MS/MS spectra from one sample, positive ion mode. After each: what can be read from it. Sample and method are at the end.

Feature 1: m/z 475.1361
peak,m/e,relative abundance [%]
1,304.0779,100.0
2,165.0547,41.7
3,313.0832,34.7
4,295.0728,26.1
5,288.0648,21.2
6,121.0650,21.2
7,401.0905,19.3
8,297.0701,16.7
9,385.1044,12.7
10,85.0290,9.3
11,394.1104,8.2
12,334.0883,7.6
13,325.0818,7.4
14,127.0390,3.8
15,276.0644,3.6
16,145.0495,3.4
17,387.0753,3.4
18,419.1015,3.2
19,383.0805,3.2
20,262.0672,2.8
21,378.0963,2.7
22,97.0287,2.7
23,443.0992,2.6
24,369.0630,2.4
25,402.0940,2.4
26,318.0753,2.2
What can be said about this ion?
Neutral losses: C6H10O5 to 313.0832, C6H12O6 to 295.0728. Small ions: 121.0650 C8H9O+, 85.0290 C4H5O2+. It comes off at 337 s.

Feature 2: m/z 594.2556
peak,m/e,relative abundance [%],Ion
1,147.0441,100.0,C9H7O2+
2,309.0968,31.3,C15H17O7+
3,85.0291,10.9,C4H5O2+
4,129.0547,9.5,C6H9O3+
5,71.0498,8.3,C4H7O+
6,165.0548,3.9,
7,121.0653,2.8,
8,97.0288,2.2,
Identity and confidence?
Ion formula probably C29H40NO12+. It comes off at 342 s.

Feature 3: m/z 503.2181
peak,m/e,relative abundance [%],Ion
1,316.1541,100.0,C18H22NO4+
2,188.0706,46.9,C11H10NO2+
3,503.2176,35.9,C29H31N2O6+ (precursor)
4,146.0600,11.7,C9H8NO+
5,121.0650,3.5,
6,374.1598,2.9,
7,164.0707,2.9,
8,284.1283,2.6,
9,196.0966,2.2,
10,144.0807,2.1,
What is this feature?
Ion formula probably C29H31N2O6+. It comes off at 335 s.

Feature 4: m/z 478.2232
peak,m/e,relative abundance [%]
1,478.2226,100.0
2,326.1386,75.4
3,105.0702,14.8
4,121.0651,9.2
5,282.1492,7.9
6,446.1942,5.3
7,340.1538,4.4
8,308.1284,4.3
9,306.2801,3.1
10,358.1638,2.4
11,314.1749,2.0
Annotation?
Ranked ion formulas (unconfirmed): C28H32NO6+, score 0.67. If right, neutral C28H31NO6, [M+H]+. If C28H32NO6+: fragment formulas: 340.1538 C20H22NO4+, 326.1386 C19H20NO4+, 308.1284 C19H18NO3+, 282.1492 C18H20NO2+, 121.0651 C8H9O+, 105.0702 C8H9+. It comes off at 345 s.

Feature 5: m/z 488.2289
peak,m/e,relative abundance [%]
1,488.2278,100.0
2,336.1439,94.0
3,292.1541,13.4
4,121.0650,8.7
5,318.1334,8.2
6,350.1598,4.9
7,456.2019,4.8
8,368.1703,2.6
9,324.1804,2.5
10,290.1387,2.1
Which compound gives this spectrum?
Ranked ion formulas (unconfirmed): C26H34NO8+, score 0.64. If C26H34NO8+: peaks explained: 456.2019 C25H30NO7+, 350.1598 C18H24NO6+, 336.1439 C17H22NO6+, 318.1334 C17H20NO5+, 292.1541 C16H22NO4+, 121.0650 C8H9O+. It comes off at 333 s.

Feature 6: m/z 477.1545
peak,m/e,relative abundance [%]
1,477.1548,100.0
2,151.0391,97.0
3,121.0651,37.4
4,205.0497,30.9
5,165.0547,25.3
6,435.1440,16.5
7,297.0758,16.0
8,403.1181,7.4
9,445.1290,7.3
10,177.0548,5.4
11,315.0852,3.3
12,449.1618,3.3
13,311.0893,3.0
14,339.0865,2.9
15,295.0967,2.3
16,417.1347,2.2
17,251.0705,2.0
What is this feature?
Ranked ion formulas (unconfirmed): C27H25O8+, score 0.86. If C27H25O8+: main product ions: 445.1290 C26H21O7+, 435.1440 C25H23O7+, 403.1181 C24H19O6+, 297.0758 C17H13O5+, 205.0497 C11H9O4+, 177.0548 C10H9O3+, 165.0547 C9H9O3+, 151.0391 C8H7O3+, 121.0651 C8H9O+. Neutral losses: C2H2O to 435.1440. It comes off at 336 s.

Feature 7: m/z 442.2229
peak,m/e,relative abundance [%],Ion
1,248.0917,100.0,C13H14NO4+
2,442.2223,69.8,C25H32NO6+ (precursor)
3,121.0650,17.4,C8H9O+
4,204.1015,13.6,C12H14NO2+
5,190.0857,8.6,C11H12NO2+
6,230.0801,3.8,
7,355.1796,2.9,
8,82.8757,2.7,
9,232.0972,2.4,
10,296.1289,2.3,
Which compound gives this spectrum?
C25H32NO6+; most likely C25H31NO6 as [M+H]+. No structure assigned. Class: Isoquinolines and derivatives. It comes off at 346 s.
Candidates for C25H31NO6 [M+H]+, with the chance of each: 0.12 COc1ccc(C2C(N)=C(C(=O)OC(C)(C)C)Cc3cc(OC)c(OC)cc32)cc1OC; 0.06 COC(=O)c1cc(COCc2ccc(OC)cc2)cc2c1CN(C(=O)OC(C)(C)C)CC2; 0.82 none of these

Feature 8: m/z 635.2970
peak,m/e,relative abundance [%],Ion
1,635.2967,100.0,C35H43N2O9+ (precursor)
2,411.2293,23.4,C24H31N2O4+
3,559.2817,22.0,C33H39N2O6+ (loss of C2H4O3)
4,591.3077,13.1,C34H43N2O7+ (loss of CO2)
5,121.0651,9.1,C8H9O+
6,497.2267,6.3,
7,379.2031,6.2,C23H27N2O3+
8,407.1993,6.2,
9,397.2131,5.3,C23H29N2O4+
10,369.1833,4.6,
11,453.2401,3.4,C26H33N2O5+
12,342.2354,3.3,C26H30+•
13,236.7739,2.8,
14,231.0240,2.5,
15,202.1993,2.4,
Which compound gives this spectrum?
C35H43N2O9+; most likely C35H42N2O9 as [M+H]+. No structure assigned. It comes off at 348 s.

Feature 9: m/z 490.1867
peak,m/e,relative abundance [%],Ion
1,490.1857,100.0,C28H28NO7+ (precursor)
2,370.1284,30.3,C20H20NO6+
3,352.1183,21.2,C20H18NO5+
4,121.0649,12.8,C8H9O+
5,326.1384,10.5,C19H20NO4+
6,324.1222,8.7,C19H18NO4+
7,131.0491,7.8,C9H7O+
8,342.1333,5.8,C19H20NO5+
9,338.1019,4.4,C19H16NO5+
10,103.0547,4.1,C8H7+
11,107.0497,3.5,C7H7O+
12,222.0768,2.5,C11H12NO4+
13,204.0664,2.3,C11H10NO3+
14,178.0862,2.0,C10H12NO2+
15,149.0602,1.6,C9H9O2+
16,107.0860,1.1,
Annotation?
C28H28NO7+; most likely C28H27NO7 as [M+H]+. No structure assigned. It comes off at 342 s.
Candidates for C28H27NO7 [M+H]+, with the chance of each: 0.08 CCOc1ccc(N2C(=O)C(=O)C(=C(O)c3cccc(OC)c3)C2c2ccc(O)c(OCC)c2)cc1; 0.06 CCOc1ccc(N2C(=O)C(=O)C(=C(O)c3cccc(OC)c3)C2c2ccc(OC)c(OC)c2)cc1; 0.04 CCOc1ccc(C(O)=C2C(=O)C(=O)N(c3ccc(OC)cc3)C2c2ccc(OC)cc2OC)cc1; 0.04 CCOc1cccc(N2C(=O)C(=O)C(=C(O)c3cccc(OC)c3)C2c2ccc(OC)c(OC)c2)c1; 0.03 CCOc1cccc(N2C(=O)C(=O)C(=C(O)c3cccc(OC)c3)C2c2ccc(O)c(OCC)c2)c1; 0.75 none of these

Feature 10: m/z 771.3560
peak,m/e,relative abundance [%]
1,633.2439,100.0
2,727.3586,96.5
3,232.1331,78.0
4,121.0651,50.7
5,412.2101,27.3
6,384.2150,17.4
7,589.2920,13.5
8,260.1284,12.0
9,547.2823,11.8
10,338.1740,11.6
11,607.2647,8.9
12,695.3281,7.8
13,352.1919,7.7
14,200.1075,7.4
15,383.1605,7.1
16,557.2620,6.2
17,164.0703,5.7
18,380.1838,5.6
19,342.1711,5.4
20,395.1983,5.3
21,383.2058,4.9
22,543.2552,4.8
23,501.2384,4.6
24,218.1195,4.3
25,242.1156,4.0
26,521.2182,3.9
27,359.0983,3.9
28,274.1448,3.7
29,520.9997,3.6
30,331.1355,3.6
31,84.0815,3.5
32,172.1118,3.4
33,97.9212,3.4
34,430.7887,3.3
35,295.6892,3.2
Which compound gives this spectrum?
Ion formula probably C36H60KO15+. This ion alone may not settle the call. It comes off at 339 s.

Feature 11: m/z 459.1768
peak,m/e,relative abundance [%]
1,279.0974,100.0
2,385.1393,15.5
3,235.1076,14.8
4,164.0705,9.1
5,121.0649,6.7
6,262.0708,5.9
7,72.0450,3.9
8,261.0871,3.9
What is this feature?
Ranked ion formulas (unconfirmed): C23H27N2O8+, score 0.59. If right, neutral C23H26N2O8, [M+H]+. If C23H27N2O8+: fragment formulas: 385.1393 C20H21N2O6+, 279.0974 C13H15N2O5+, 262.0708 C13H12NO5+, 235.1076 C12H15N2O3+, 164.0705 C9H10NO2+, 121.0649 C8H9O+. It comes off at 345 s.

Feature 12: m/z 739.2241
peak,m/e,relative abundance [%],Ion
1,147.0441,100.0,C9H7O2+
2,165.0547,39.3,C9H9O3+
3,395.0965,26.1,C18H19O10+
4,127.0391,13.7,C6H7O3+
5,109.0287,13.3,C6H5O2+
6,402.1908,6.1,
7,353.1021,5.1,C20H17O6+
8,97.0288,4.7,C5H5O2+
9,291.0869,3.9,
10,121.0650,3.2,
11,338.1593,2.5,
12,105.0193,2.0,
Which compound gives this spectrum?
Ion formula probably C37H39O16+. It comes off at 339 s.

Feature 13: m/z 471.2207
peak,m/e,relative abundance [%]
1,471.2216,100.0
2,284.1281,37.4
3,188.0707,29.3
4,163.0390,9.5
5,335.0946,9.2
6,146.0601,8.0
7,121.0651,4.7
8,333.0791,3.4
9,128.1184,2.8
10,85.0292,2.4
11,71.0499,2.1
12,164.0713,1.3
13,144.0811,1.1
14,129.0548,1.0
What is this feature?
Ion formula probably C23H35O10+. This scan alone may not settle the call. It comes off at 332 s.

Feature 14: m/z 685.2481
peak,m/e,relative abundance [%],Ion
1,685.2478,100.0,C33H42NaO14+ (precursor)
2,385.1255,17.8,C19H22NaO7+
3,357.1308,17.0,C18H22NaO6+
4,351.1045,13.1,C15H20NaO8+
5,323.1082,8.2,
6,69.9455,6.3,
7,130.0255,5.0,
8,331.0881,5.0,C10H19O12+
9,75.8963,4.2,
What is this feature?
Ion formula probably C33H42NaO14+. This scan alone may not settle the call. It comes off at 333 s.

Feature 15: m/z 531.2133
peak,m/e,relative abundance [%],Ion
1,188.0706,100.0,C11H10NO2+
2,344.1492,95.0,C19H22NO5+
3,531.2120,30.2,C30H31N2O7+ (precursor)
4,146.0601,25.4,C9H8NO+
5,206.0813,14.3,C11H12NO3+
6,224.0912,5.9,C11H14NO4+
7,121.0650,5.3,C8H9O+
8,402.1537,4.2,C21H24NO7+
9,144.0809,3.6,
10,351.1563,3.5,
What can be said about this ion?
Ion formula probably C30H31N2O7+. This ion alone may not settle the call. It comes off at 343 s.

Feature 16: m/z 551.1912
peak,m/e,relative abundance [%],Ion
1,165.0546,100.0,C9H9O3+
2,121.0650,42.9,C8H9O+
3,477.1544,20.3,C27H25O8+ (loss of C3H6O2)
4,371.1124,5.0,C20H19O7+
5,509.1805,5.0,C28H29O9+ (loss of C2H2O)
6,445.1280,4.0,C26H21O7+
7,175.0390,2.3,
Which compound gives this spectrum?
Ion formula probably C30H31O10+. It comes off at 336 s.

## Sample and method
Organism or sample type: Osmanthus fragrans
Acquired on: Orbitrap Fusion
Setting: botanical garden, adult live plants
Material: leaf
Project: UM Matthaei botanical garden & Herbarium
Tags: Plant peptides
Accession: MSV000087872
